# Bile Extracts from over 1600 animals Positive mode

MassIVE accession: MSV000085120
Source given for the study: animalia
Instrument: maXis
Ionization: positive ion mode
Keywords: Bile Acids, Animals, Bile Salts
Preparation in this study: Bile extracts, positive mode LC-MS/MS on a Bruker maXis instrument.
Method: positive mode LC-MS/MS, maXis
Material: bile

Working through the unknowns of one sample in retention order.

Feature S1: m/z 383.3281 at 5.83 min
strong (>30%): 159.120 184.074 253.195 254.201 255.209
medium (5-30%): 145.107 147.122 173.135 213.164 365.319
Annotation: Mass differences fit H2O to 365.319.

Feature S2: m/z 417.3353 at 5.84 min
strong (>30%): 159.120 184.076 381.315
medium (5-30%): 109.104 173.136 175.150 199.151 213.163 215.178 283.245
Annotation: Mass differences fit 2 H2O to 381.315.

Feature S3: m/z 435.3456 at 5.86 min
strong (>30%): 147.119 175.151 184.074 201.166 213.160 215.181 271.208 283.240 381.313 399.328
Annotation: Mass differences fit 2 H2O to 399.328.

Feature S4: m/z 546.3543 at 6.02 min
strong (>30%): 184.075 [C12H10NO+] 485.263
medium (5-30%): 104.111 125.001 [C2H6O4P+] 146.984 [C4H4O4P+] 185.078 339.287 486.263 546.354 [C28H53NO7P+ (precursor)]
weak (<5%): 544.333
Annotation: Likely formula C28H52NO7P ([M+H]+, ion C28H53NO7P+). Likely class: Glycerophospholipids. A better scan would help confirm this. Confidence 0.80.

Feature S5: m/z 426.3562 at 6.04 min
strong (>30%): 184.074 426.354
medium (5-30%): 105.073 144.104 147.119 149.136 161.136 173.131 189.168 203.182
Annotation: No confident match or formula.

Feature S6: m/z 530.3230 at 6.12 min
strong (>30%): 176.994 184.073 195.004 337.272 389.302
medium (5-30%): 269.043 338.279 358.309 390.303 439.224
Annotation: The ion is C27H49NO7P+. A better scan would help confirm this.

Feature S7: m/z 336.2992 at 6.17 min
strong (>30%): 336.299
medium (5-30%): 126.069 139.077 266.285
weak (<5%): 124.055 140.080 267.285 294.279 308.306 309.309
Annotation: Ion formula probably C20H38N3O+. A better scan would help confirm this.

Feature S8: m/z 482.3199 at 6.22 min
strong (>30%): 341.303
medium (5-30%): 184.074 285.275 308.297 309.297 310.306 339.286 342.309
weak (<5%): 201.165 225.047
Annotation: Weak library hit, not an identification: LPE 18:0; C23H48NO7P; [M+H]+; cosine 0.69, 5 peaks. Mass differences fit C2H8NO4P to 341.303.

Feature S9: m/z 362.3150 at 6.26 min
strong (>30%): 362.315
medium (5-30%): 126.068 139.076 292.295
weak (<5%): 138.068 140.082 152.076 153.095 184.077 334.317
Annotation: Not annotated.

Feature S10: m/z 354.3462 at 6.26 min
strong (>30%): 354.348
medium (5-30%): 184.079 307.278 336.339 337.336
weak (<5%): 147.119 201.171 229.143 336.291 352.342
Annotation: Ion formula probably C21H44N3O+. A better scan would help confirm this.

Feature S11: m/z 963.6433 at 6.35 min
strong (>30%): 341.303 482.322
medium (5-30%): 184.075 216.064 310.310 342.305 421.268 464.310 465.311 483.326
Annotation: The ion is C46H97N2O14P2+.

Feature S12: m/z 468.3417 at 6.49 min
strong (>30%): 184.075 [C5H15NO4P+]
medium (5-30%): 98.987 114.069 142.026 [C2H9NO4P+] 155.013 173.021 [C3H10O6P+] 185.072 213.162 465.302 466.321
Annotation: Ion formula probably C23H51NO6P+. A better scan would help confirm this. Confidence 0.76.

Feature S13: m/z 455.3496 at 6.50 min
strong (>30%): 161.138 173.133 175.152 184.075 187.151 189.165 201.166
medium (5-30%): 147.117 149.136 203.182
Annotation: By mass alone: 173.133 C13H17+, 147.117 C11H15+.

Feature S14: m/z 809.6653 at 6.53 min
strong (>30%): 351.302 369.314 [C26H41O+]
medium (5-30%): 113.101 184.074 [C9H12O4+•] 189.165 [C14H21+] 201.164 [C15H21+] 215.181 [C16H23+] 352.306 370.317 371.294 [C25H39O2+]
Annotation: Ion formula probably C52H89O6+. Confidence 0.89.
Structure candidates for C26H44O3 [2M+H]+, most likely first: CC(=O)C(C)CC(C)C1CCC2C3C(O)CC4CC(O)CCC4(C)C3CCC12C: 18% | COC1CCC2(C)C(C1)CC(O)C1C2CCC2(C)C(C(C)CCC(C)=O)CCC12: 4% | CCC(=O)CCC(C)C1CCC2C3CC(O)C4CC(O)CCC4(C)C3CCC12C (in silico): 4% | none of these: 74%

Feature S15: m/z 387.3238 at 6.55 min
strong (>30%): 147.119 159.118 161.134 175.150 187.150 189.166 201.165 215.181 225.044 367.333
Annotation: Ion formula probably C26H43O2+. A better scan would help confirm this.

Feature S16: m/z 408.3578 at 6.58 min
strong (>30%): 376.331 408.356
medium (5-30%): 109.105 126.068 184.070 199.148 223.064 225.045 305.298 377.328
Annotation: Formula candidates: C24H46N3O2+ (score 0.13, explains 39%).

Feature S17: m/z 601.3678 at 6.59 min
strong (>30%): 341.304 [C21H41O3+]
medium (5-30%): 155.013 184.074 199.024 [C8H7O6+] 217.035 [C8H9O7+] 342.307
weak (<5%): 98.988 173.022 343.321 367.338
Annotation: Ion formula probably C33H54NaO8+. A better scan would help confirm this. Confidence 0.77.

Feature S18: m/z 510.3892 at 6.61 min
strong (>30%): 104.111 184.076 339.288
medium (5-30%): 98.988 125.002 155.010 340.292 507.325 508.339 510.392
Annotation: The ion is C26H57NO6P+. A better scan would help confirm this.

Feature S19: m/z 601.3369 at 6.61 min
strong (>30%): 341.304 [C21H41O3+]
medium (5-30%): 155.013 173.023 342.308
weak (<5%): 98.988 184.076 199.023 [C8H7O6+] 217.034 267.267 [C18H35O+] 335.071
Annotation: Probably LPI 18:0, C27H53O12P, as [M+H]+. Confidence 0.77.

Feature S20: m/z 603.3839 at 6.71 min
strong (>30%): 165.093 199.023 [C8H7O6+] 341.302
medium (5-30%): 155.013 181.011 [C6H6NaO5+] 184.075 217.033 342.304 460.947 603.378
Annotation: Ion formula probably C33H56NaO8+. A better scan would help confirm this. Confidence 0.71.

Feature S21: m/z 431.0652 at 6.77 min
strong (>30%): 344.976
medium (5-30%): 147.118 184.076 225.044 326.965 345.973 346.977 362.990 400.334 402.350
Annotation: Likely inorganic or metal-containing ion. A better scan would help confirm this. Confidence 0.73.

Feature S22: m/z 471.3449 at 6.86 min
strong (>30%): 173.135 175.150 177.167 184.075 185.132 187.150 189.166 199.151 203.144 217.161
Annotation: No confident match or formula.

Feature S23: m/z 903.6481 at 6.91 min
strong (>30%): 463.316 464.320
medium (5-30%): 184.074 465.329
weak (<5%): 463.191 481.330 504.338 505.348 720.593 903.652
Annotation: Ion formula probably C58H88NaO6+.

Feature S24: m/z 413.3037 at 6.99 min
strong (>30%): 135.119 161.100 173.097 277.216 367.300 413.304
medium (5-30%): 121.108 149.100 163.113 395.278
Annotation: Ion formula probably C27H41O3+. A better scan would help confirm this.

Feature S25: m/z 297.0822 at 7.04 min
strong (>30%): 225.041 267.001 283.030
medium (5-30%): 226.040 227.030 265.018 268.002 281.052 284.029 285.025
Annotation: Ion formula probably C14H12F3N2O2+. A better scan would help confirm this. Some main peaks are unassigned, so the spectrum may be mixed.

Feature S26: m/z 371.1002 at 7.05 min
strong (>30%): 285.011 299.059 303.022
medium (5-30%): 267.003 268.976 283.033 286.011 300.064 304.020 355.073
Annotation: Likely siloxane background ion. Confidence 0.95.

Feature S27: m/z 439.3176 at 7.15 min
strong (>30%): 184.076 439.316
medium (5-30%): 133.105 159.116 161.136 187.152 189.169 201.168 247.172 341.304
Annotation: By mass alone: 159.116 C12H15+.

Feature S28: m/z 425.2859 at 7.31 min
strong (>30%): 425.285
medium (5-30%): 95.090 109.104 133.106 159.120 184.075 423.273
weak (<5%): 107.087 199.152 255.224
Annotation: By mass alone: 107.087 C8H11+.

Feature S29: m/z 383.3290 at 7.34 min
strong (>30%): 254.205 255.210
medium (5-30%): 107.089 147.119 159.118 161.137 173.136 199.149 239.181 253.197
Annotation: Formula candidates: C27H43O+ (score 0.66, explains 48%). Under C27H43O+: peaks explained: 255.210 C19H27+, 253.197 C19H25+, 239.181 C18H23+, 199.149 C15H19+, 159.118 C12H15+.

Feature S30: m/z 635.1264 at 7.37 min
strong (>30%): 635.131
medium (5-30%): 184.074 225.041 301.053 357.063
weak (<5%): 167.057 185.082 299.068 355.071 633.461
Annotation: Likely siloxane background ion. A better scan would help confirm this. Confidence 0.93.

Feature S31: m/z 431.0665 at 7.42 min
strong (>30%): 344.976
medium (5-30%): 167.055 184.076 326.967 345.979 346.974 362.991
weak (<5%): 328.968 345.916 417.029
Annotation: Likely inorganic or metal-containing ion. Confidence 0.80.

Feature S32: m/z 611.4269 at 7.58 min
strong (>30%): 611.425 [C36H60NaO6+ (precursor)]
weak (<5%): 125.024 [C6H5O3+] 184.078 201.034 201.074 [C7H14NaO5+] 202.082 327.223 359.034 609.260 609.409
Annotation: Ion formula probably C36H60NaO6+. Confidence 0.72.

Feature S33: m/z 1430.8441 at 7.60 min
strong (>30%): 204.088 [C8H14NO5+] 407.164 520.508
medium (5-30%): 126.058 186.079 205.092 408.168 521.508 538.514 1006.675 [C51H96N3O16+]
Annotation: Tentatively i-Forssman d18:1/16:0, CCCCCCCCCCCCCC=CC(O)C(COC1OC(CO)C(OC2OC(CO)C(O)C(OC3OC(CO)C(O)C(OC4OC(CO)C(O)C(OC5OC(CO)C(O)C(O)C5NC(C)=O)C4NC(C)=O)C3O)C2O)C(O)C1O)NC(=O)CCCCCCCCCCCCCCC or a related isomer (C68H123N3O28, [M+H]+). Confidence 0.52.
Structure candidates for C68H123N3O28 [M+H]+, most likely first: Forssman d18:1/16:0, CCCCCCCCCCCCCC=CC(O)C(COC1OC(CO)C(OC2OC(CO)C(OC3OC(CO)C(O)C(OC4OC(CO)C(O)C(OC5OC(CO)C(O)C(O)C5NC(C)=O)C4NC(C)=O)C3O)C(O)C2O)C(O)C1O)NC(=O)CCCCCCCCCCCCCCC: 19% | i-Forssman d18:1/16:0, CCCCCCCCCCCCCC=CC(O)C(COC1OC(CO)C(OC2OC(CO)C(O)C(OC3OC(CO)C(O)C(OC4OC(CO)C(O)C(OC5OC(CO)C(O)C(O)C5NC(C)=O)C4NC(C)=O)C3O)C2O)C(O)C1O)NC(=O)CCCCCCCCCCCCCCC: 17% | CCCCCCCCCCCCCC=CC(O)C(COC1OC(CO)C(OC2OC(CO)C(OC3OC(CO)C(O)C(OC4OC(COC5OC(CO)C(O)C(O)C5NC(C)=O)C(O)C(O)C4NC(C)=O)C3O)C(O)C2O)C(O)C1O)NC(=O)CCCCCCCCCCCCCCC: 4% | none of these: 60%

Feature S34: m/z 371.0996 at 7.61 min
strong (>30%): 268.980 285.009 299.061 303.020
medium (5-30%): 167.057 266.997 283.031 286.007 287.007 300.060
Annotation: Likely siloxane background ion. Confidence 0.95.
